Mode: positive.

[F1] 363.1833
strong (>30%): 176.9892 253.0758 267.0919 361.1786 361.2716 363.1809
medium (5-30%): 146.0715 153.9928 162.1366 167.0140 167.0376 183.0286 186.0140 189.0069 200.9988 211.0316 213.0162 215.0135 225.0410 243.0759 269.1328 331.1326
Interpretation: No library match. Formula: undetermined. Small ions: 146.0715 C8H8N3+. RT = 10.7 min

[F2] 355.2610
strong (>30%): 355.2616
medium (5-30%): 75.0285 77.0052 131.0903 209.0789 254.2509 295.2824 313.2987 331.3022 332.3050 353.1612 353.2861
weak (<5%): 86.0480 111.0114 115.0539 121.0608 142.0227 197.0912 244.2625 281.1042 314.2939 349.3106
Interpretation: Best ion formula, uncertain: C17H40O5P+. Possibly formed in the source. RT = 11.0 min

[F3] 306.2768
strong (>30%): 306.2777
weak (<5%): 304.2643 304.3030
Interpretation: Best ion formula, uncertain: C18H37NNaO+. Another ion of the same compound would help confirm this. RT = 11.0 min

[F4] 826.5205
strong (>30%): 184.0730 643.4534 [C39H64O5P+]
medium (5-30%): 86.0977 [C5H12N+] 89.0597 117.0683 119.0886 137.0599 [C8H9O2+] 185.0736 225.0411 [C10H9O6+] 226.0818 266.1462 321.1722 [C18H25O5+] 341.2986 353.2147 407.1314 506.0945 527.1014 644.4695 645.4822 647.4866 767.4405 824.5381
Interpretation: Ion formula C42H78NNaO11P+; adduct and structure open. A better scan would help confirm this. (p = 0.91). RT = 11.1 min

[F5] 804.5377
strong (>30%): 184.0738 [C5H15NO4P+]
medium (5-30%): 125.0003 [C2H6O4P+] 185.0815 [C9H13O4+] 804.5399 [C42H79NO11P+ (precursor)]
weak (<5%): 475.2050 489.4014 801.6884 802.5320
Interpretation: Likely formula C42H78NO11P ([M+H]+, ion C42H79NO11P+). Another ion of the same compound would help confirm this. (p = 0.78). RT = 11.1 min

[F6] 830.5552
strong (>30%): 184.0738 [C5H15NO4P+] 830.5527 [C44H81NO11P+ (precursor)]
medium (5-30%): 185.0725
weak (<5%): 86.0980 505.3139 597.4880 750.2114
Interpretation: Best ion formula, uncertain: C44H81NO11P+. Likely class: Glycerophospholipids. (p = 0.86). RT = 11.2 min

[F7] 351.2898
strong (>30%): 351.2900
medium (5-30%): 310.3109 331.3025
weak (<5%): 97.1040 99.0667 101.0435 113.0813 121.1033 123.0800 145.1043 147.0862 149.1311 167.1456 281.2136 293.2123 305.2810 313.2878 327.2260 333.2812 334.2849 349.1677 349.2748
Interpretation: Best ion formula, uncertain: C22H39O3+. A better scan would help confirm this. RT = 11.2 min

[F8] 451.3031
strong (>30%): 167.1050 [C8H16NaO2+] 309.2047 [C16H30NaO4+] 451.3053 [C24H44NaO6+ (precursor)]
medium (5-30%): 104.1017 123.0417 [C5H8NaO2+] 137.1437 149.1324 [C11H17+] 165.0883 168.1090 184.0741 [C9H12O4+•] 185.1156 [C8H18NaO3+] 186.0202 189.0204 207.1025 [C12H15O3+] 310.2068 337.2873 365.1576 408.2074 411.7309 436.4008 449.2478 449.2927
Interpretation: Best ion formula, uncertain: C24H44NaO6+. (p = 0.84). RT = 11.3 min.
Possible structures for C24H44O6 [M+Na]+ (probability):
0.10 Triheptanoin, CCCCCCC(=O)OCC(COC(=O)CCCCCC)OC(=O)CCCCCC
0.07 Stearolac, CCCCCCCCCCCCCCCCCC(=O)OC(C)C(=O)OC(C)C(=O)O
0.04 Sorbitan monooleate, CCCCCCCCC=CCCCCCCCC(=O)OCC(O)C1OCC(O)C1O
0.79 not listed

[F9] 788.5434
strong (>30%): 184.0742 [C5H15NO4P+] 788.5446 [C42H79NO10P+ (precursor)]
medium (5-30%): 125.0011 [C2H6O4P+]
weak (<5%): 185.0778
Interpretation: Probably PS 36:2, C42H78NO10P, as [M+H]+. (p = 0.85). RT = 11.3 min

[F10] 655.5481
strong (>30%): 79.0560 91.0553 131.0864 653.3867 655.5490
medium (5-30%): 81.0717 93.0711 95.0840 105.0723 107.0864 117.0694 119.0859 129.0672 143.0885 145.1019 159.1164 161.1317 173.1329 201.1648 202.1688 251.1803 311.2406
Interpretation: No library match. Formula: undetermined. Small ions: 173.1329 C13H17+, 145.1019 C11H13+, 131.0864 C10H11+, 119.0859 C9H11+, 107.0864 C8H11+, 91.0553 C7H7+. RT = 11.4 min

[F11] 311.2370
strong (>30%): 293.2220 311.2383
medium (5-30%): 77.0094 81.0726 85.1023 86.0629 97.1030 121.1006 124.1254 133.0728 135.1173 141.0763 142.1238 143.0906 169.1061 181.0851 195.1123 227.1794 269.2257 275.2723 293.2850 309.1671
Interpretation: Best ion formula, uncertain: C22H31O+. Possibly formed in the source. RT = 11.4 min

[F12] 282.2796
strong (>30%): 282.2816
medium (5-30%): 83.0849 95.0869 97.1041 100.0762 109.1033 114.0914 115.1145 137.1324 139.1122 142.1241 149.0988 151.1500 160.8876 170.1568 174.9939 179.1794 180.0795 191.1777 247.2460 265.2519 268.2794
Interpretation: Ion formula C18H36NO+; adduct and structure open. RT = 11.5 min

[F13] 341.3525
strong (>30%): 130.1600 [C8H20N+] 341.3539 [C21H45N2O+ (precursor)]
medium (5-30%): 131.1620 339.3456
weak (<5%): 80.0193 81.0713 84.0505 95.0857 97.1047 121.1006 131.0848 145.1033 156.1385 [C9H18NO+] 158.0344 179.1163 185.1245 190.9044 223.1717 228.1564 277.2156 311.2329 339.1490
Interpretation: Best ion formula, uncertain: C21H45N2O+. (p = 0.54). RT = 11.5 min

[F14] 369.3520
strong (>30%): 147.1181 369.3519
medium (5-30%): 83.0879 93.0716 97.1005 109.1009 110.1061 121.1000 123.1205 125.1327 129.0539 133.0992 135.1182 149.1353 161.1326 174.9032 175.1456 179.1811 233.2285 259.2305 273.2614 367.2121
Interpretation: Ion formula C27H45+; adduct and structure open. RT = 11.5 min

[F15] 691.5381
strong (>30%): 184.0742 [C5H15NO4P+]
medium (5-30%): 124.9984 [C4HN2O3+] 165.0544 185.0769 221.1193 [C13H17O3+] 305.3777 388.2151 463.1970 523.4144 [C28H60O6P+] 688.3488
weak (<5%): 121.0638 208.1092 209.1172 230.1051 233.1895 282.0640 308.1221 315.2029 403.7441 409.3337 [C25H45O4+] 688.4941 689.3885
Interpretation: Probably SM 32:1;O3, C37H75N2O7P, as [M+H]+. (p = 0.74). RT = 11.5 min

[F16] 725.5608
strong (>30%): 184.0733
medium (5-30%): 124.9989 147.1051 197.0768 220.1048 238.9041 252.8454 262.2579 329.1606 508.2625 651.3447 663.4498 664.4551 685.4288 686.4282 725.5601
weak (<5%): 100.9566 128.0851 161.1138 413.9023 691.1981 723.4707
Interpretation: Best ion formula, uncertain: C41H78N2O6P+. RT = 11.5 min

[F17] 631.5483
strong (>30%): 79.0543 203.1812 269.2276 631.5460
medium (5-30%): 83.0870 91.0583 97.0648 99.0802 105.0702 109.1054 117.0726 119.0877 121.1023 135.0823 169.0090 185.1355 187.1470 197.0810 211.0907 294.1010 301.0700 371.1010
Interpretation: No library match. Formula: undetermined. Small ions: 121.1023 C9H13+, 105.0702 C8H9+, 79.0543 C6H7+. RT = 11.6 min

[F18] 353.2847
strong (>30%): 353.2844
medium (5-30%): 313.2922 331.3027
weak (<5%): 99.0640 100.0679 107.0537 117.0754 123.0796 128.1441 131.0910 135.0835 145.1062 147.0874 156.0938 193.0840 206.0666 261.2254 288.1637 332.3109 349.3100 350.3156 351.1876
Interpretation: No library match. Formula: undetermined. Small ions: 128.1441 C8H18N+. RT = 11.6 min

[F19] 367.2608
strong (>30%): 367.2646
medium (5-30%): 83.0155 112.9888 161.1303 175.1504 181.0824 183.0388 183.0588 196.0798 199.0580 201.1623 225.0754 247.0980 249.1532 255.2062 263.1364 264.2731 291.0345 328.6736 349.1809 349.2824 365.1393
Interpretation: Ion formula C23H36NaO2+; adduct and structure open. Another ion of the same compound would help confirm this. Much of the strong signal is not assigned to this ion. RT = 11.7 min

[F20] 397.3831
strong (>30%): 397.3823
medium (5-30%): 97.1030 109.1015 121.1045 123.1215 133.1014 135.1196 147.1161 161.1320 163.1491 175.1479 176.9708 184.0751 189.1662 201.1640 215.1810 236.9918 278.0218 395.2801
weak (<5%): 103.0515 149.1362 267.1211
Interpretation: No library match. Formula: undetermined. Small ions: 163.1491 C12H19+, 133.1014 C10H13+, 109.1015 C8H13+. RT = 11.7 min

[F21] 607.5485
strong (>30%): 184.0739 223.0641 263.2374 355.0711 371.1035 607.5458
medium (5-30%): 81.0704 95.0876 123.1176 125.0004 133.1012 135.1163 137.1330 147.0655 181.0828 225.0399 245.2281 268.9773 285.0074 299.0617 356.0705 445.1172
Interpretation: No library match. Formula: undetermined. Small ions: 137.1330 C10H17+, 123.1176 C9H15+, 81.0704 C6H9+. RT = 11.7 min

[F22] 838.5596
strong (>30%): 184.0739 [C5H15NO4P+] 838.5626 [C46H81NO10P+ (precursor)]
medium (5-30%): 124.9977 836.0421 836.5410
weak (<5%): 89.0599 131.1103 146.9828 163.0027 184.0435 185.0783 218.9034 219.8910 280.0944 323.1599 339.1755 464.3152 671.3472 709.4060 835.5714 835.6475 836.6350
Interpretation: Likely formula C46H80NO10P ([M+H]+, ion C46H81NO10P+). (p = 0.77). RT = 11.8 min

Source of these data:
Species: Mus musculus
Mass spectrometer: maXis 4G
Preparation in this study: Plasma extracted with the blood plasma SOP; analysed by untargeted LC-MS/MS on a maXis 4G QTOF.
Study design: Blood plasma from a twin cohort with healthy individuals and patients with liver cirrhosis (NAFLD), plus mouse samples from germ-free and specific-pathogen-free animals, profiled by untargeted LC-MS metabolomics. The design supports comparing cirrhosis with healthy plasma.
Group: germ-free mouse
Study: Nobel twin study blood plasma
